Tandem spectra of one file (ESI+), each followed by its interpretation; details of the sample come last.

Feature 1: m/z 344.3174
- over 20%: 282.2796 [C18H36NO+ (loss of C2H6O2)] 300.2917 [C18H38NO2+ (loss of C2H4O)] 342.3730 344.3196 [C20H42NO3+ precursor]
- 5 to 20%: 88.0747 [C4H10NO+] 186.2224 [C12H28N+ (loss of C8H14O3)] 264.2709 [C18H34N+ (loss of C2H8O3)] 270.2855 296.2975 [C19H38NO+ (loss of CH4O2)] 301.2967 324.2914 342.3036
- up to 5%: 97.0957 342.7838
Best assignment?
Ion formula probably C20H42NO3+. Estimated probability 0.58. Elutes at 7.3 min.
Candidates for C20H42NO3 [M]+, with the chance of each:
  C[N+](C)(CCO)CCCCCCCCCCCCCCCC(=O)O (in silico) 0.10
  something else 0.90

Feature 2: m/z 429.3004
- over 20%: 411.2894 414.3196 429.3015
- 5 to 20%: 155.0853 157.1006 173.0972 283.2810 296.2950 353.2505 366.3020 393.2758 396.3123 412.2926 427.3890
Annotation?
Losses from the precursor: H2O to 411.2894. Elutes at 7.3 min.

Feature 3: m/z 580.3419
- over 20%: 179.0497 308.0928 580.3423 [C30H50N3O6S+ precursor]
- 5 to 20%: 76.0209 [C2H6NS+] 81.0691 [C6H9+] 121.1011 [C9H13+] 137.1325 [C10H17+] 162.0232 [C5H8NO3S+] 233.0603 451.2999 [C25H43N2O3S+ (loss of C5H7NO3)]
- up to 5%: 109.1013 [C8H13+] 144.0123 [C5H6NO2S+] 180.0505 309.0941
What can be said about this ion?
[M+H]+ of C30H49N3O6S; a weak lead is CC(C)=CCCC(C)=CCCC(C)=CCCC(C)=CCSCC(NC(=O)CCC(N)C(=O)O)C(=O)NCC(=O)O or something close to it. Estimated probability 0.65. Elutes at 7.4 min.
Candidates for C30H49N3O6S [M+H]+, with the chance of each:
  CC(C)=CCCC(C)=CCCC(C)=CCCC(C)=CCSCC(NC(=O)CCC(N)C(=O)O)C(=O)NCC(=O)O 0.65
  CC(C)=CCCC(C)=CCCC(C)=CCCC(C)=CCNC(CCC(=O)NC(CS)C(=O)NCC(=O)O)C(=O)O 0.09
  something else 0.26

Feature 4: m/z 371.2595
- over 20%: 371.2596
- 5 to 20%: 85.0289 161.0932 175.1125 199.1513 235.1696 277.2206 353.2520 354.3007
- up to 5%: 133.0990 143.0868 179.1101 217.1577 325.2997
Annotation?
Low-mass fragments fit 143.0868 C11H11+, 85.0289 C4H5O2+. Elutes at 7.4 min.

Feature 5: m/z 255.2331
- over 20%: 181.1546 237.2219 [C16H29O+ (loss of H2O)]
- 5 to 20%: 97.0651 [C6H9O+ (loss of C10H22O)] 111.0755 121.0388 125.0907 135.1185 157.1210 163.1509 199.1707 [C12H23O2+ (loss of C4H8)] 219.2062 220.2271 234.0672 238.2302
Annotation?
Tentatively the lipid FA 16:1 (C16H30O2, [M+H]+). Estimated probability 0.56. Elutes at 7.4 min.

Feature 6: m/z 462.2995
- over 20%: 462.2994 [C23H45NO6P+ precursor]
- 5 to 20%: 290.2867 [C20H36N+ (loss of C3H9O6P)] 308.2963 [C20H38NO+ (loss of C3H7O5P)] 444.2885 [C23H43NO5P+ (loss of H2O)] 444.3360
- up to 5%: 137.0462 142.0289 155.0125 162.0223 247.2422 [C18H31+] 291.2910 309.3009 388.2616 [C20H39NO4P+ (loss of C3H6O2)] 426.3221
Which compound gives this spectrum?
Likely the lipid LPE O-18:3 (C23H44NO6P, [M+H]+). Estimated probability 0.73. Elutes at 7.4 min.

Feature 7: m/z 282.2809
- over 20%: 282.2811 [C18H36NO+ precursor]
- 5 to 20%: 252.2697 [C17H34N+ (loss of CH2O)] 264.2724
- up to 5%: 81.0696 [C6H9+] 83.0855 [C6H11+ (loss of C12H25NO)] 85.1015 [C6H13+ (loss of C12H23NO)] 93.0689 [C7H9+ (loss of C11H27NO)] 97.0651 [C6H9O+ (loss of C12H27N)] 121.1045 154.9457 191.0268 217.1948 265.2737 266.2920
Best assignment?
The ion is C18H36NO+. Estimated probability 0.99. Elutes at 7.5 min.

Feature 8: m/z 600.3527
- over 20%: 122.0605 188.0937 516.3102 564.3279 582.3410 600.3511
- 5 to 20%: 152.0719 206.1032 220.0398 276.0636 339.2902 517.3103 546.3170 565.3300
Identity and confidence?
Formula candidates: C29H50N3O10+ (score 0.12, explains 90%). Losses from the precursor: H2O to 582.3410, 2 H2O to 564.3279. Low-mass fragments fit 152.0719 C8H10NO2+. Elutes at 7.5 min.

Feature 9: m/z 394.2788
- over 20%: 81.0690 [C6H9+] 95.0844 107.0854 [C8H11+] 109.1004 [C8H13+] 121.1012 [C9H13+] 122.0272 [C3H8NO2S+] 123.1160 [C9H15+] 135.1177 [C10H15+] 137.1333 [C10H17+] 149.1339 [C11H17+] 177.1653 [C13H21+] 273.2588 [C20H33+ (loss of C3H7NO2S)] 394.2785 [C23H40NO2S+ precursor]
- 5 to 20%: 163.1484 [C12H19+]
Which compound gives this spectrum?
[M+H]+ of C23H39NO2S; best candidate, uncertain: S-geranylgeranyl-cysteine, CC(C)=CCCC(C)=CCCC(C)=CCCC(C)=CCSCC(N)C(=O)O. Class: Prenol lipids. Estimated probability 0.57. Elutes at 7.6 min.
Candidates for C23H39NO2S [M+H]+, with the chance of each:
  S-geranylgeranyl-cysteine, CC(C)=CCCC(C)=CCCC(C)=CCCC(C)=CCSCC(N)C(=O)O 0.57
  CC(C)=CCCC(C)=CCC(C=C(C)CCC=C(C)C)SCC(N)C(=O)O 0.06
  CC(C)=CCCC(C)=CCCC(C)=CCCC(C)=CCNC(CS)C(=O)O 0.05
  CC(C)=CCCC(C)=CCCC(C)=CCCC(C)=CCOC(=O)C(N)CS 0.03
  something else 0.29

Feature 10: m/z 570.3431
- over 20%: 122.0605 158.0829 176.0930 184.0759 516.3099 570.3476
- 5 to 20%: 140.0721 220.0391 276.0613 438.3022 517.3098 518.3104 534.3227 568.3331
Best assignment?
Losses from the precursor: 2 H2O to 534.3227, 3 H2O to 516.3099. Low-mass fragments fit 140.0721 C7H10NO2+. Elutes at 7.6 min.

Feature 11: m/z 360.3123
- over 20%: 264.2706 [C18H34N+ (loss of C2H8O4)] 282.2812 [C18H36NO+ (loss of C2H6O3)] 300.2911 [C18H38NO2+ (loss of C2H4O2)] 324.2902 [C20H38NO2+ (loss of 2 H2O)] 342.3037 360.3135 [C20H42NO4+ precursor]
- 5 to 20%: 252.2703 [C17H34N+ (loss of C3H8O4)] 265.2589 270.2801 [C17H36NO+ (loss of C3H6O3)] 283.2845 325.2944 341.2495 343.3117 358.2865
Which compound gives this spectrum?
The ion is C20H42NO4+. A better scan would help confirm this. Estimated probability 0.97. Elutes at 7.7 min.

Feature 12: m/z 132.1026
- over 20%: 86.0956 [C5H12N+ (loss of CH2O2)] 132.1021 [C6H14NO2+ precursor]
- 5 to 20%: 87.0990 104.0734 106.9820 121.0391
- up to 5%: 113.9628
Identity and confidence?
[M+H]+ of C6H13NO2; a weak lead is Leucine, CC(C)CC(N)C(=O)O or something close to it. Estimated probability 0.60. Elutes at 7.7 min.
Candidates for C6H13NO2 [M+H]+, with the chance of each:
  Leucine, CC(C)CC(N)C(=O)O 0.60
  Isoleucine, CCC(C)C(N)C(=O)O 0.07
  something else 0.33

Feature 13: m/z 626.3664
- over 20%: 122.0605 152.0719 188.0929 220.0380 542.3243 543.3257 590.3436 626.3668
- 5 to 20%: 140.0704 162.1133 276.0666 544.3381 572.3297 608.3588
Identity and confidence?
Losses from the precursor: 2 H2O to 590.3436. Low-mass fragments fit 152.0719 C8H10NO2+. Elutes at 7.7 min.

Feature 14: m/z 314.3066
- over 20%: 282.2809 [C18H36NO+ (loss of CH4O)] 296.2973 [C19H38NO+ (loss of H2O)] 314.3060 [C19H40NO2+ precursor]
- 5 to 20%: 95.0844 225.2123 252.2700 [C17H34N+ (loss of C2H6O2)] 268.3091 269.3160 284.2941 [C18H38NO+ (loss of CH2O)] 285.2994 297.3011 298.3130 300.2936 312.7326
Best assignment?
Ion C19H40NO2+, likely [M+H]+ of C19H39NO2; structure open. Estimated probability 0.79. Elutes at 7.8 min.

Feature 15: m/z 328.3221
- over 20%: 310.3118 [C20H40NO+ (loss of H2O)] 311.3170
- 5 to 20%: 312.2533 326.3068 328.3234 [C20H42NO2+ precursor]
- up to 5%: 280.3065
Identity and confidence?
Ion C20H42NO2+, likely [M+H]+ of C20H41NO2; structure open. Estimated probability 0.80. Elutes at 7.8 min.

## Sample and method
Source: Mus musculus
MS platform: maXis
Study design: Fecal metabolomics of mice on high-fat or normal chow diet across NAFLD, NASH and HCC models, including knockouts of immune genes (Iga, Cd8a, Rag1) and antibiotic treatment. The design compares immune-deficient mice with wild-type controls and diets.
Antibiotics: none
Material: feces
Health: NASH, obesity, CD8KO
Strain: C57Bl/6
Treatment: high-fat diet
Genotype: Cd8a knockout
Method: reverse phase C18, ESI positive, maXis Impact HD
Time: 6 months
Extract: ethanol-water (9:1)
Dataset: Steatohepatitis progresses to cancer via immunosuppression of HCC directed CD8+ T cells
